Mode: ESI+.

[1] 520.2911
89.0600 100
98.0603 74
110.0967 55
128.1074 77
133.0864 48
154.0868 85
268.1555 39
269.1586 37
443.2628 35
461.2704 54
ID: C28H42NO8+; most likely C28H41NO8 as [M+H]+. No structure assigned. Confidence 0.84. It comes off at 7.6 min.
Peak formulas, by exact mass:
98.0603 C5H8NO+
110.0967 C7H12N+
128.1074 C7H14NO+
154.0868 C8H12NO2+
268.1555 C14H22NO4+
269.1586 C11H25O7+
443.2628 C23H39O8+ (C5H3N lost)

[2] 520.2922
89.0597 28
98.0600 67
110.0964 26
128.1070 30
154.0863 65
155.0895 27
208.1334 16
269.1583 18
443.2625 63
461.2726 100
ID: The ion is C28H42NO8+. Confidence 0.99. It comes off at 7.1 min.
Peak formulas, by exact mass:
98.0600 C5H8NO+
110.0964 C7H12N+
128.1070 C7H14NO+
154.0863 C8H12NO2+
208.1334 C12H18NO2+
443.2625 C23H39O8+ (C5H3N lost)

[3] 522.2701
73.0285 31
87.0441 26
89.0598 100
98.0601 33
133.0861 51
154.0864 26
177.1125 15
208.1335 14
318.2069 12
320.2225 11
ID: Tentative composition C27H40NO9+. Confidence 0.59. It comes off at 7.3 min.
Peak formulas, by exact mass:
73.0285 C3H5O2+
87.0441 C4H7O2+
89.0598 C4H9O2+
98.0601 C5H8NO+
154.0864 C8H12NO2+
177.1125 C8H17O4+
208.1335 C12H18NO2+
318.2069 C19H28NO3+
320.2225 C19H30NO3+

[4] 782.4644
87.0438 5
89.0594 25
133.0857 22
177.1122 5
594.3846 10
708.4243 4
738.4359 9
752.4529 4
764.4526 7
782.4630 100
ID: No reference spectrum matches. No confident formula. Neutral losses: H2O to 764.4526, CH2O to 752.4529. Small ions: 89.0594 C4H9O2+, 87.0438 C4H7O2+. Possible markers: 89.0594 (polyethylene glycol unit). It comes off at 7.0 min.

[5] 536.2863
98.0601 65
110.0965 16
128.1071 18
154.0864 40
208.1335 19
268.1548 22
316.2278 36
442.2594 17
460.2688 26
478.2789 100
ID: [M+H]+ of C28H41NO9; a weak lead is Thailanstatin A, CC(=O)OC(C)C=CC(=O)NC1CC(C)C(CC=C(C)C=CC2OC(CC(=O)O)CC3(CO3)C2O)OC1C or something close to it. Confidence 0.50. It comes off at 7.0 min.
Peak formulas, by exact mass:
98.0601 C5H8NO+
110.0965 C7H12N+
128.1071 C7H14NO+
154.0864 C8H12NO2+
208.1335 C12H18NO2+
268.1548 C14H22NO4+
316.2278 C20H30NO2+
442.2594 C26H36NO5+ (C2H6O4 lost)
460.2688 C26H38NO6+ (C2H4O3 lost)
478.2789 C26H40NO7+ (C2H2O2 lost)

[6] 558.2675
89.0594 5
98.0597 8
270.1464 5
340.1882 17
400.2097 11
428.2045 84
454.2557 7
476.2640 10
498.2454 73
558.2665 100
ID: [M+Na]+ of C28H41NO9; a weak lead is Thailanstatin A, CC(=O)OC(C)C=CC(=O)NC1CC(C)C(CC=C(C)C=CC2OC(CC(=O)O)CC3(CO3)C2O)OC1C or something close to it. Confidence 0.51. It comes off at 7.2 min.
Structure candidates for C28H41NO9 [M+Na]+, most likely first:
Thailanstatin A, CC(=O)OC(C)C=CC(=O)NC1CC(C)C(CC=C(C)C=CC2OC(CC(=O)O)CC3(CO3)C2O)OC1C, p=23%
CC(=O)OC(C)C=CC(=O)NC1CCC(CC=C(C)C=CC2OC(CC(=O)CO)CC3(CO3)C2O)OC1C, p=5%
CC(=O)OC(C)C=CC(=O)NC1CC(C)C(CC=C(C)C=CC2CC3(CO3)CC(O)(CC(=O)O)O2)OC1C, p=4%
not listed, p=68%
Peak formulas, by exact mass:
89.0594 C4H9O2+
98.0597 C5H8NO+
270.1464 C15H21NNaO2+
340.1882 C19H27NNaO3+
400.2097 C21H31NNaO5+
428.2045 C22H31NNaO6+
454.2557 C25H37NNaO5+
498.2454 C26H37NNaO7+ (C2H4O2 lost)
558.2665 precursor

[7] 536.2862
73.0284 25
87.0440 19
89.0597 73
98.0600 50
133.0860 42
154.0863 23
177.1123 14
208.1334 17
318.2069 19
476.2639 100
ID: [M+H]+ of C28H41NO9; a weak lead is Thailanstatin A, CC(=O)OC(C)C=CC(=O)NC1CC(C)C(CC=C(C)C=CC2OC(CC(=O)O)CC3(CO3)C2O)OC1C or something close to it. Confidence 0.51. It comes off at 7.4 min.
Structure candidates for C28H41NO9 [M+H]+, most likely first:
Thailanstatin A, CC(=O)OC(C)C=CC(=O)NC1CC(C)C(CC=C(C)C=CC2OC(CC(=O)O)CC3(CO3)C2O)OC1C, p=11%
not listed, p=89%
Peak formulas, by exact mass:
73.0284 C3H5O2+
87.0440 C4H7O2+
89.0597 C4H9O2+
98.0600 C5H8NO+
154.0863 C8H12NO2+
177.1123 C8H17O4+
208.1334 C12H18NO2+
318.2069 C19H28NO3+
476.2639 C26H38NO7+ (C2H4O2 lost)

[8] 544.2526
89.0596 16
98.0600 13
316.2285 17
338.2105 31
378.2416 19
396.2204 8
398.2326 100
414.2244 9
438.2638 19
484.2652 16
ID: C27H39NNaO9+; most likely C27H39NO9 as [M+Na]+. No structure assigned. Another ion of the same compound would help confirm this. Confidence 0.79. It comes off at 7.5 min.
Peak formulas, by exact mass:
89.0596 C4H9O2+
98.0600 C5H8NO+
316.2285 C20H30NO2+
398.2326 C24H32NO4+
414.2244 C22H33NNaO5+

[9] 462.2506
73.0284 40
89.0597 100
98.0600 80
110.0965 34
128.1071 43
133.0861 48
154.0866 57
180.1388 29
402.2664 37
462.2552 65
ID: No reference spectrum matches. No confident formula. Small ions: 154.0866 C8H12NO2+, 128.1071 C7H14NO+, 110.0965 C7H12N+, 98.0600 C5H8NO+, 89.0597 C4H9O2+, 73.0284 C3H5O2+. Possible markers: 89.0597 (polyethylene glycol unit). It comes off at 7.5 min.

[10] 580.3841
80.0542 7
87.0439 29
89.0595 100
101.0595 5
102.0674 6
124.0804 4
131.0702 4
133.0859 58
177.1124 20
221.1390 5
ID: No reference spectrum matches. Ranked ion formulas (unconfirmed): C32H54NO8+, score 0.36. Small ions: 101.0595 C5H9O2+, 89.0595 C4H9O2+, 87.0439 C4H7O2+. Possible markers: 89.0595 (polyethylene glycol unit). It comes off at 7.5 min.

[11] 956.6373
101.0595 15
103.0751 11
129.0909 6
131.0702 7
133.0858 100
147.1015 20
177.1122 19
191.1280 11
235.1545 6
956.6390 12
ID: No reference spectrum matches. No confident formula. Small ions: 147.1015 C7H15O3+, 131.0702 C6H11O3+, 129.0909 C7H13O2+, 101.0595 C5H9O2+. It comes off at 7.0 min.

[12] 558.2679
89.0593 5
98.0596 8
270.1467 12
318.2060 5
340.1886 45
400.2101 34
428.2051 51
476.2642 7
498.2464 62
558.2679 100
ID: [M+Na]+ of C28H41NO9; a weak lead is Thailanstatin A, CC(=O)OC(C)C=CC(=O)NC1CC(C)C(CC=C(C)C=CC2OC(CC(=O)O)CC3(CO3)C2O)OC1C or something close to it. Confidence 0.51. It comes off at 7.4 min.
Structure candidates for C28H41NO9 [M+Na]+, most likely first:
Thailanstatin A, CC(=O)OC(C)C=CC(=O)NC1CC(C)C(CC=C(C)C=CC2OC(CC(=O)O)CC3(CO3)C2O)OC1C, p=23%
CC(=O)OC(C)C=CC(=O)NC1CCC(CC=C(C)C=CC2OC(CC(=O)CO)CC3(CO3)C2O)OC1C, p=5%
CC(=O)OC(C)C=CC(=O)NC1CC(C)C(CC=C(C)C=CC2CC3(CO3)CC(O)(CC(=O)O)O2)OC1C, p=4%
not listed, p=68%
Peak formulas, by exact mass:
89.0593 C4H9O2+
98.0596 C5H8NO+
270.1467 C15H21NNaO2+
318.2060 C19H28NO3+
340.1886 C19H27NNaO3+
400.2101 C21H31NNaO5+
498.2464 C26H37NNaO7+ (C2H4O2 lost)
558.2679 precursor

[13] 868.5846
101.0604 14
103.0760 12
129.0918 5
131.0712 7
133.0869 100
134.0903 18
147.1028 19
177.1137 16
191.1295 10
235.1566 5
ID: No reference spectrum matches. No confident formula. Small ions: 103.0760 C5H11O2+, 101.0604 C5H9O2+. It comes off at 6.9 min.

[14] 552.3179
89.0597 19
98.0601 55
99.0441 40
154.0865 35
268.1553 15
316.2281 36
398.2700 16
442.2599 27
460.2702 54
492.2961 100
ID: [M+H]+ of C29H45NO9; a weak lead is COC(=O)CC1CC(C)(O)C(O)C(C=CC(C)=CCC2OC(C)C(NC(=O)C=CC(C)OC(C)=O)CC2C)O1 or something close to it. Confidence 0.51. It comes off at 7.4 min.
Peak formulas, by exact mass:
89.0597 C4H9O2+
98.0601 C5H8NO+
99.0441 C5H7O2+
154.0865 C8H12NO2+
268.1553 C14H22NO4+
316.2281 C20H30NO2+
398.2700 C25H36NO3+
442.2599 C26H36NO5+
460.2702 C26H38NO6+ (C3H8O3 lost)
492.2961 C27H42NO7+ (C2H4O2 lost)

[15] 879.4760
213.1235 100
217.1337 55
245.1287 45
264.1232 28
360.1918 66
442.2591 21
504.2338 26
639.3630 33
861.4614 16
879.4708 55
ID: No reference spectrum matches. No confident formula. It comes off at 7.0 min.

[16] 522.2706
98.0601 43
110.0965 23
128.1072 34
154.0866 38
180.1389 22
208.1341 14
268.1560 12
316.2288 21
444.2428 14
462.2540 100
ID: C27H40NO9+; most likely C27H39NO9 as [M+H]+. No structure assigned. Confidence 0.85. It comes off at 7.5 min.
Peak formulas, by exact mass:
98.0601 C5H8NO+
110.0965 C7H12N+
128.1072 C7H14NO+
154.0866 C8H12NO2+
180.1389 C11H18NO+
208.1341 C12H18NO2+

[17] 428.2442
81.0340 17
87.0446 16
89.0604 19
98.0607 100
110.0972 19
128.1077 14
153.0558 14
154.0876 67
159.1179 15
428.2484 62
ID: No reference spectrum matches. No confident formula. Small ions: 128.1077 C7H14NO+, 98.0607 C5H8NO+, 89.0604 C4H9O2+, 87.0446 C4H7O2+, 81.0340 C5H5O+. Possible markers: 89.0604 (polyethylene glycol unit). It comes off at 6.9 min.

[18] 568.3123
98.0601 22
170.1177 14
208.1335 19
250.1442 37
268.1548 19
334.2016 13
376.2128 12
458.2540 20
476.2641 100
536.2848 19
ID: C29H46NO10+; most likely C29H45NO10 as [M+H]+. No structure assigned. Confidence 0.85. It comes off at 7.0 min.
Peak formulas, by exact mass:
98.0601 C5H8NO+
170.1177 C9H16NO2+
208.1335 C12H18NO2+
250.1442 C14H20NO3+
268.1548 C14H22NO4+
334.2016 C19H28NO4+
376.2128 C21H30NO5+
458.2540 C26H36NO6+
476.2641 C26H38NO7+ (C3H8O3 lost)
536.2848 C28H42NO9+ (CH4O lost)

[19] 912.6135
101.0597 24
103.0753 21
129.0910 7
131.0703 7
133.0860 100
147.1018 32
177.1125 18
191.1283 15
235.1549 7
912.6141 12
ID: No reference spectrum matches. No confident formula. Small ions: 147.1018 C7H15O3+, 131.0703 C6H11O3+, 129.0910 C7H13O2+, 103.0753 C5H11O2+, 101.0597 C5H9O2+. It comes off at 6.9 min.

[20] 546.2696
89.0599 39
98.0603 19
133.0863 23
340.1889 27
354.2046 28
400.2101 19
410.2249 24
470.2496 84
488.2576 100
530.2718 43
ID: C27H41NNaO9+; most likely C27H41NO9 as [M+Na]+. No structure assigned. It comes off at 6.9 min.

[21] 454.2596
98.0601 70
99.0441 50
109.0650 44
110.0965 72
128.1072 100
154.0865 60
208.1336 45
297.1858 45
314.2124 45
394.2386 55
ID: [M+H-2H2O]+ of C27H39NO7; a weak lead is C=C1CC2(CO2)C(O)C(C=CC(C)=CCC2OC(C)C(NC(=O)C=CC(C)OC(C)=O)CC2C)O1 or something close to it. Confidence 0.51. It comes off at 7.0 min.
Structure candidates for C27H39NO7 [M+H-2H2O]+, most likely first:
C=C1CC2(CO2)C(O)C(C=CC(C)=CCC2OC(C)C(NC(=O)C=CC(C)OC(C)=O)CC2C)O1, p=32%
not listed, p=68%
Peak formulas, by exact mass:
98.0601 C5H8NO+
99.0441 C5H7O2+
109.0650 C7H9O+
110.0965 C7H12N+
128.1072 C7H14NO+
154.0865 C8H12NO2+
208.1336 C12H18NO2+
297.1858 C20H25O2+
314.2124 C20H28NO2+
394.2386 C25H32NO3+ (C2H4O2 lost)

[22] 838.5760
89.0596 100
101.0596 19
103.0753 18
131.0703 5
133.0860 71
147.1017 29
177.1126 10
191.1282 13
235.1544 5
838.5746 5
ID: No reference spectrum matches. No confident formula. Small ions: 147.1017 C7H15O3+, 103.0753 C5H11O2+, 101.0596 C5H9O2+, 89.0596 C4H9O2+. Possible markers: 89.0596 (polyethylene glycol unit). It comes off at 7.3 min.

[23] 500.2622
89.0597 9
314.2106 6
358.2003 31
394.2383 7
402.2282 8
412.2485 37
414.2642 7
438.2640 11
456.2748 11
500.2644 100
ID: C26H39NNaO7+; most likely C26H39NO7 as [M+Na]+. No structure assigned. This scan alone may not settle the call. Confidence 0.81. It comes off at 7.0 min.
Peak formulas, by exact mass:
394.2383 C25H32NO3+
402.2282 C23H32NO5+ (C3H7NaO2 lost)
412.2485 C25H34NO4+ (CH5NaO3 lost)
414.2642 C25H36NO4+ (CH3NaO3 lost)
500.2644 precursor

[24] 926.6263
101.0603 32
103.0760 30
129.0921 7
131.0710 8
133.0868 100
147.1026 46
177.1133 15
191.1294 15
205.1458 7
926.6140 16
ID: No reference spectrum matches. No confident formula. Small ions: 131.0710 C6H11O3+, 103.0760 C5H11O2+, 101.0603 C5H9O2+. It comes off at 7.3 min.

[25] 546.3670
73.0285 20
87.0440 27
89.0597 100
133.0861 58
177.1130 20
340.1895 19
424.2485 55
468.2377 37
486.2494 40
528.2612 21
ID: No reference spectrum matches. No confident formula. Small ions: 89.0597 C4H9O2+, 87.0440 C4H7O2+, 73.0285 C3H5O2+. Possible markers: 89.0597 (polyethylene glycol unit). It comes off at 6.9 min.

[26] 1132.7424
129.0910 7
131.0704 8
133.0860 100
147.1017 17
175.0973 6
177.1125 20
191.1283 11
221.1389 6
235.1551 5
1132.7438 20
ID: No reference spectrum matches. No confident formula. Small ions: 147.1017 C7H15O3+, 131.0704 C6H11O3+, 129.0910 C7H13O2+. It comes off at 7.1 min.

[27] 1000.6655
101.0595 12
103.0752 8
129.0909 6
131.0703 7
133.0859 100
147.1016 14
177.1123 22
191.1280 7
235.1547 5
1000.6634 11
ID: Tentative composition C46H98NO21+. Confidence 0.55. It comes off at 7.1 min.
Peak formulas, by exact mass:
101.0595 C5H9O2+
103.0752 C5H11O2+
129.0909 C7H13O2+
131.0703 C6H11O3+
147.1016 C7H15O3+
177.1123 C8H17O4+
191.1280 C9H19O4+
235.1547 C11H23O5+
1000.6634 precursor

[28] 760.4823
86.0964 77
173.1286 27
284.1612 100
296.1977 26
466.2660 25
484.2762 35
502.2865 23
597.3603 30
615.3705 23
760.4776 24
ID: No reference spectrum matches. No confident formula. Small ions: 173.1286 C8H17N2O2+, 86.0964 C5H12N+. Possible markers: 86.0964 (leucine or isoleucine immonium). It comes off at 7.0 min.

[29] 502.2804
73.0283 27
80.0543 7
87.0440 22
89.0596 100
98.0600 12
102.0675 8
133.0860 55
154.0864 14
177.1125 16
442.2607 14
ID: Tentative composition C28H40NO7+. Confidence 0.76. It comes off at 7.1 min.
Peak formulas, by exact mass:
73.0283 C3H5O2+
87.0440 C4H7O2+
98.0600 C5H8NO+
154.0864 C8H12NO2+
442.2607 C26H36NO5+ (C2H4O2 lost)

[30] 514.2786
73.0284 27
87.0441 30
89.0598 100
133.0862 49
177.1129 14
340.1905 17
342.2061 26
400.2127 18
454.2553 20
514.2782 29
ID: Tentative composition C27H41NNaO7+. Another ion of the same compound would help confirm this. Confidence 0.76. It comes off at 7.6 min.
Peak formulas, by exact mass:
73.0284 C3H5O2+
87.0441 C4H7O2+
340.1905 C21H26NO3+
342.2061 C21H28NO3+
400.2127 C23H30NO5+
454.2553 C25H37NNaO5+ (C2H4O2 lost)
514.2782 precursor

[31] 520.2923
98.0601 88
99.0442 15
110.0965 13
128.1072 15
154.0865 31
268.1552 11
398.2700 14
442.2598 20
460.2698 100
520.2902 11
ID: [M+H]+ of C28H41NO8; a weak lead is CC(=O)OC(C)C=CC(=O)NC1CC(C)C(CC=C(C)C=CC2OC(CC=O)CC3(CO3)C2O)OC1C or something close to it. Confidence 0.51. It comes off at 6.9 min.
Structure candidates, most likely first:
Thailanstatin D, CC(=O)OC(C)C=CC(=O)NC1CC(C)C(CC=C(C)C=CC2CC3(CO3)CC(CC(=O)O)O2)OC1C as [M+H]+, p=20%
CC(=O)OC(C)C=CC(=O)NC1CC(C)C(CC=C(C)C=CC2OC(CC(=O)O)CC(CO)C2O)OC1C as [M+H-H2O]+, p=4%
CC(=O)OC(C)C=CC(=O)NC1CC(C)C(CC=C(C)C=CC2OC(CC=O)CC3(CO3)C2O)OC1C as [M+H]+, p=4%
not listed, p=72%
Peak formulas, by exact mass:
98.0601 C5H8NO+
99.0442 C5H7O2+
110.0965 C7H12N+
128.1072 C7H14NO+
154.0865 C8H12NO2+
268.1552 C14H22NO4+
398.2700 C25H36NO3+
442.2598 C26H36NO5+ (C2H6O3 lost)
460.2698 C26H38NO6+ (C2H4O2 lost)
520.2902 precursor

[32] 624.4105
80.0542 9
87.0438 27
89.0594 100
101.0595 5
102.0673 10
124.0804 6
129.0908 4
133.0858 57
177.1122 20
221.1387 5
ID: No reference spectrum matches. Ranked ion formulas (unconfirmed): C34H58NO9+, score 0.36. Small ions: 89.0594 C4H9O2+, 87.0438 C4H7O2+. Possible markers: 89.0594 (polyethylene glycol unit). It comes off at 7.5 min.

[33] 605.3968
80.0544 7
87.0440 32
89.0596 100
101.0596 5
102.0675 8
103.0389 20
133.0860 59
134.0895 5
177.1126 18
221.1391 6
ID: C27H58NO13+; most likely C27H54O13 as [M+NH4]+. No structure assigned. The selected precursor is its M+1 isotope peak. Confidence 0.80. It comes off at 7.3 min.

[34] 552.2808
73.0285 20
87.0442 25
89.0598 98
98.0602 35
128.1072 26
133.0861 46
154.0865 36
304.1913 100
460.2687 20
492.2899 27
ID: C28H42NO10+; most likely C28H41NO10 as [M+H]+. No structure assigned. Confidence 0.83. It comes off at 7.4 min.
Peak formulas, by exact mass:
73.0285 C3H5O2+
87.0442 C4H7O2+
89.0598 C4H9O2+
98.0602 C5H8NO+
128.1072 C7H14NO+
154.0865 C8H12NO2+
304.1913 C18H26NO3+
460.2687 C26H38NO6+ (C2H4O4 lost)

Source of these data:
Sample origin: Burkholderia
Mass spectrometer: Orbitrap ID-X
Sample metadata: extract: XAD resin; method: Orbitrap ID-X LC-MS/MS
Data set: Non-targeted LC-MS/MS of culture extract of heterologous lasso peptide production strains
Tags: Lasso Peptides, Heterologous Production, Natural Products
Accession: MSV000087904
